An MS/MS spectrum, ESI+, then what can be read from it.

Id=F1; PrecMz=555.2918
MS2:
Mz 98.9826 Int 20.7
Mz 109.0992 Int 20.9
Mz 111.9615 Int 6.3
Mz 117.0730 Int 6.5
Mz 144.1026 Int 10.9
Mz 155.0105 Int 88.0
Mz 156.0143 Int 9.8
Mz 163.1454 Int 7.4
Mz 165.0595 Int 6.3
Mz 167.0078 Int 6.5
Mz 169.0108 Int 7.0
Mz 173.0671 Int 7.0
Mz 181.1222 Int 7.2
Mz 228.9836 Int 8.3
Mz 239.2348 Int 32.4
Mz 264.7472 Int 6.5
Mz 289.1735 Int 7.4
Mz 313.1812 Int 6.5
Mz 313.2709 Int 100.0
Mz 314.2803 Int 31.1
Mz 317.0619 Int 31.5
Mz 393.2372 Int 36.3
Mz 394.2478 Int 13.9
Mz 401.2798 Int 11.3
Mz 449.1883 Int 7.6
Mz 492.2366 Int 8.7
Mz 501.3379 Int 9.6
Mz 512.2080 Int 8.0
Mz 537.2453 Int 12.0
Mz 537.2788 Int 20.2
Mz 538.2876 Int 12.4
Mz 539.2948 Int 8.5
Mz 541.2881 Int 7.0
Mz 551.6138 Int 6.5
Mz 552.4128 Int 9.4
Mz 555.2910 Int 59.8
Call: Tentative composition C30H44NaO8+. Retention 449 s.

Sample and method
Species: Mus musculus
Mass spectrometer: maXis
Study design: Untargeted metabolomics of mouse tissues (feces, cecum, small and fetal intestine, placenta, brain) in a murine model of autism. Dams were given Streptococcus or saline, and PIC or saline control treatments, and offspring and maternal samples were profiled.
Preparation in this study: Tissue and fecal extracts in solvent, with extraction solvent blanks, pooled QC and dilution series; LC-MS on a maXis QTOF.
Project: CalTech murine model autism study
Repository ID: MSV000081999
